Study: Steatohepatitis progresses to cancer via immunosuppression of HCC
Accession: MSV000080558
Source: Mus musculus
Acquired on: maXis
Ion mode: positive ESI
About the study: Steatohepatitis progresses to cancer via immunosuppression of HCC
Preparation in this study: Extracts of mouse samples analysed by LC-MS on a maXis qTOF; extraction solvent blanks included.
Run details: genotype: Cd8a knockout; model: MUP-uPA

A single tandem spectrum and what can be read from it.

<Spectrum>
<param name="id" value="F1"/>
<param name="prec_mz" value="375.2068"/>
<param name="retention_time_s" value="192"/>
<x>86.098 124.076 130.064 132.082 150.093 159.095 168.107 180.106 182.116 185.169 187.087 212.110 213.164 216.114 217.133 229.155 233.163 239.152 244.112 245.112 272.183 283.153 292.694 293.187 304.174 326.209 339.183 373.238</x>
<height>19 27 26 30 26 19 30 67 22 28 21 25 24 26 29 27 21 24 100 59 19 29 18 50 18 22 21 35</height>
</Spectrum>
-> Best ion formula, uncertain: C19H27N4O4+. A better scan would help confirm this. (p = 0.70).
Structure candidates for C19H26N4O4 [M+H]+, most likely first: 0.09 CCC(C)C(NC(=O)CNC(=O)C(N)Cc1c[nH]c2ccccc12)C(=O)O | 0.07 CC(C)CC(NC(=O)C(Cc1c[nH]c2ccccc12)NC(=O)CN)C(=O)O | 0.06 CCC(C)C(NC(=O)C(Cc1c[nH]c2ccccc12)NC(=O)CN)C(=O)O | 0.04 CC(C)CC(NC(=O)CNC(=O)C(N)Cc1c[nH]c2ccccc12)C(=O)O | 0.03 CCC(C)C(NC(=O)C(N)Cc1c[nH]c2ccccc12)C(=O)NCC(=O)O | 0.71 not listed
